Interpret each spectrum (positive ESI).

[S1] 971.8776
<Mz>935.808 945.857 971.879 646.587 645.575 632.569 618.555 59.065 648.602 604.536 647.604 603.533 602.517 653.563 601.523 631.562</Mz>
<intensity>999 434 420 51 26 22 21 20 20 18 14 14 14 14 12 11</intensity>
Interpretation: Ion formula probably C61H115N2O6+. This ion alone may not settle the call. Some main peaks are unassigned, so the spectrum may be mixed. Elutes at 653 s.

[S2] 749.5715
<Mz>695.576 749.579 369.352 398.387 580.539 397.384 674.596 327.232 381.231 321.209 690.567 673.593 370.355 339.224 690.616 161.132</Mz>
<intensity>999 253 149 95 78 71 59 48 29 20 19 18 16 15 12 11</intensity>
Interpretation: Tentative formulas, best first: C40H83N2O6P2+ 0.11. Elutes at 657 s.

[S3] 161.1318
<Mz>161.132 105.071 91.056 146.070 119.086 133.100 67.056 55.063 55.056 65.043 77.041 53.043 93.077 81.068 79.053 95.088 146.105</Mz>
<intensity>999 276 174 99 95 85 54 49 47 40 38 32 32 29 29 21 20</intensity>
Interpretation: The ion is C12H17+. May be an in-source fragment. Elutes at 658 s.

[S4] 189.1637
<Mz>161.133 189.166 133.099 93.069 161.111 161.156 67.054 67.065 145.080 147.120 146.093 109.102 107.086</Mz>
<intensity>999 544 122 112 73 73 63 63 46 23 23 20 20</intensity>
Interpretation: Precursor loses C2H4 to 161.133. Tentative formulas, best first: C14H21+ 0.70. Assuming C14H21+: main product ions: 161.133 C12H17+, 67.054 C5H7+. Elutes at 658 s.

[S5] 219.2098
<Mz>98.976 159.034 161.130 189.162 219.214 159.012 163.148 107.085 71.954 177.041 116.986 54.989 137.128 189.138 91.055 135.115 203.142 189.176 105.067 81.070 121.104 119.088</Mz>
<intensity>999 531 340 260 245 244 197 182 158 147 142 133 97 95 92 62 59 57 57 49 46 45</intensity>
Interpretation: Ion formula probably C16H27+. The call may need more than this one scan. Some main peaks are unassigned, so the spectrum may be mixed. Elutes at 658 s.

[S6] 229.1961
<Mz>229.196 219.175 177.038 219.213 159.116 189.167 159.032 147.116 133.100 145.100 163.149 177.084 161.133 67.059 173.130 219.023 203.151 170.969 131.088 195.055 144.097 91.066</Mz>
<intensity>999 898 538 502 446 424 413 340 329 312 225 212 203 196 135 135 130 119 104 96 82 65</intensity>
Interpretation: Ion formula probably C17H25+. The call may need more than this one scan. Some main peaks are unassigned, so the spectrum may be mixed. Elutes at 659 s.

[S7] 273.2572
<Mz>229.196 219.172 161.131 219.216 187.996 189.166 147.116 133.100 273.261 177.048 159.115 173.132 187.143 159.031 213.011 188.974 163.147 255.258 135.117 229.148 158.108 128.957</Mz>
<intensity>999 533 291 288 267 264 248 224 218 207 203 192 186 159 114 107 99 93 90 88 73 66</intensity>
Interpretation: Ion formula probably C20H33+. Elutes at 659 s.

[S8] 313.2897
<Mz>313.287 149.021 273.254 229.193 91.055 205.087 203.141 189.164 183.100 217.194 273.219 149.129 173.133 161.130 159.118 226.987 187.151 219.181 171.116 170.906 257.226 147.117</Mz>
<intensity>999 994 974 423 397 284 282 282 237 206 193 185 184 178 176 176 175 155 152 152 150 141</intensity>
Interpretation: By mass alone: 173.133 C13H17+, 159.118 C12H15+, 147.117 C11H15+, 91.055 C7H7+. Possible markers: 91.055 (benzyl or tropylium). Elutes at 659 s.

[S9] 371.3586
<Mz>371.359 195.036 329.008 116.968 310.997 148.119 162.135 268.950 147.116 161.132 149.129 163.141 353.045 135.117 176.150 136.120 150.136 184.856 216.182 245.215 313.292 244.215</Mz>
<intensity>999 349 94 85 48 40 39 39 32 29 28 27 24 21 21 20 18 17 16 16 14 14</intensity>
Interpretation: By mass alone: 149.129 C6H17N2O2+, 135.117 C10H15+. Elutes at 659 s.

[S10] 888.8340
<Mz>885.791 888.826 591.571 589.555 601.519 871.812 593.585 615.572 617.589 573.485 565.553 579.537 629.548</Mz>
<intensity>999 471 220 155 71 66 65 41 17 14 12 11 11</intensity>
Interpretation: Ion formula probably C57H110NO5+. This ion alone may not settle the call. Some main peaks are unassigned, so the spectrum may be mixed. Elutes at 662 s.

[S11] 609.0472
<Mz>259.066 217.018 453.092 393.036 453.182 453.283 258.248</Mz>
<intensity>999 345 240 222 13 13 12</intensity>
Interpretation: Tentative formulas, best first: C14H27O22P2+ 0.17; C19H23NaO19P+ 0.09. Elutes at 663 s.

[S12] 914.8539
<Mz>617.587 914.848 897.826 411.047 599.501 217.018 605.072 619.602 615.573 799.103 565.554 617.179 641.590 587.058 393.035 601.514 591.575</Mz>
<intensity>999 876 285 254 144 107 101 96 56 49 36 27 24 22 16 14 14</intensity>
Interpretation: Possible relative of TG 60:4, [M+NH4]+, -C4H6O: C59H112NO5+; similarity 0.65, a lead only. Elutes at 664 s.

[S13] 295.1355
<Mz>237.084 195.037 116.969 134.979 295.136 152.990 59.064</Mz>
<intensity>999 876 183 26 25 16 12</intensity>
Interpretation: Tentative formulas, best first: C17H16FN4+ 0.11. Elutes at 671 s.

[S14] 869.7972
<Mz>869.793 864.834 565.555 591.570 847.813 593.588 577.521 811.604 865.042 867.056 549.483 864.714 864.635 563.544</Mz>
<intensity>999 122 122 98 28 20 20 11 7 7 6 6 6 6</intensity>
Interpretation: Ion formula probably C55H106NaO5+. This ion alone may not settle the call. Confidence 0.61. Elutes at 673 s.
Assigned peaks: m/z 869.793 C55H106NaO5+ (precursor); m/z 593.588 C39H77O3+; m/z 565.555 C37H73O3+; m/z 563.544 C37H71O3+

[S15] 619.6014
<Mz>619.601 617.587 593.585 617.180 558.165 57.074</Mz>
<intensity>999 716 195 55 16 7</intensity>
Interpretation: Reads as inorganic or metal-containing ion. Confidence 0.80. Elutes at 674 s.

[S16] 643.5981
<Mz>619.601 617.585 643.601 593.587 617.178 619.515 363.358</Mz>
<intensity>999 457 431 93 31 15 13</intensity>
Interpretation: Reads as inorganic or metal-containing ion. Confidence 0.65. Elutes at 674 s.

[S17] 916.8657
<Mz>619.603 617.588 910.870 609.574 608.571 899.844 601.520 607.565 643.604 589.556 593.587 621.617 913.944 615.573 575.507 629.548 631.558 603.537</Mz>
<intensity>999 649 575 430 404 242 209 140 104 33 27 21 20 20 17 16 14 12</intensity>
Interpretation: Ion formula probably C59H114NO5+. Class: Glycerolipids. Confidence 0.81. Elutes at 675 s.
Assigned peaks: m/z 899.844 C59H111O5+ (NH3 lost); m/z 643.604 C43H79O3+; m/z 619.603 C41H79O3+; m/z 617.588 C41H77O3+; m/z 607.565 C39H75O4+

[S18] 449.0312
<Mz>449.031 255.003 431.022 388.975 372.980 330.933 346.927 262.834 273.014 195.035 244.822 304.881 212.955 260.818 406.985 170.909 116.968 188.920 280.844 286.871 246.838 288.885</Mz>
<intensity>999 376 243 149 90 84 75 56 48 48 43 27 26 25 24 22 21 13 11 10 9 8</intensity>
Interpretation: Reads as inorganic or metal-containing ion. Confidence 0.80. Elutes at 778 s.

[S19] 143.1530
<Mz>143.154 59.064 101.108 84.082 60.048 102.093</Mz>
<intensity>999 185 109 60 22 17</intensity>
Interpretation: C8H19N2+; most likely C8H18N2 as [M+H]+. No structure assigned. Elutes at 782 s.

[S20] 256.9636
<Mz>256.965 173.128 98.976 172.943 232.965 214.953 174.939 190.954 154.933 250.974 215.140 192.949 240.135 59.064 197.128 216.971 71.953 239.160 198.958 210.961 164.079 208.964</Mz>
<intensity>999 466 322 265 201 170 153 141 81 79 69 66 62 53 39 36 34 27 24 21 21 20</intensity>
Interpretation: Reads as inorganic or metal-containing ion. Confidence 0.80. Elutes at 795 s.

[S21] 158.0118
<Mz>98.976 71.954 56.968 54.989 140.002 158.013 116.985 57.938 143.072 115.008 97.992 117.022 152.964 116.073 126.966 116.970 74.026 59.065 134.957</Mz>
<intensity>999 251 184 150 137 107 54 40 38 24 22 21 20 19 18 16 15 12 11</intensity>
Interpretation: Reads as inorganic or metal-containing ion. Confidence 0.80. Elutes at 802 s.

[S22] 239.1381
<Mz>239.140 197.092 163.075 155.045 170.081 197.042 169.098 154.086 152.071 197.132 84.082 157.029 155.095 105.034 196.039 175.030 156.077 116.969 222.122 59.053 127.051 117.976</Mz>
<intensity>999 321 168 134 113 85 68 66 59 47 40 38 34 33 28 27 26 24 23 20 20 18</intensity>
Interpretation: Precursor loses C3H6 to 197.092. By mass alone: 155.045 C6H7N2O3+, 84.082 C5H10N+. Elutes at 803 s.

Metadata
Sample origin: Mus musculus
Material: plasma
Time: 10.5 months of age
Treatment: control diet (maternal)
Method: QTOF positive mode
Study: Metabolomics Workbench ST000779 - GNPS - Lipidomics pilot project for mice exposure to bisphenol A and high fat diets
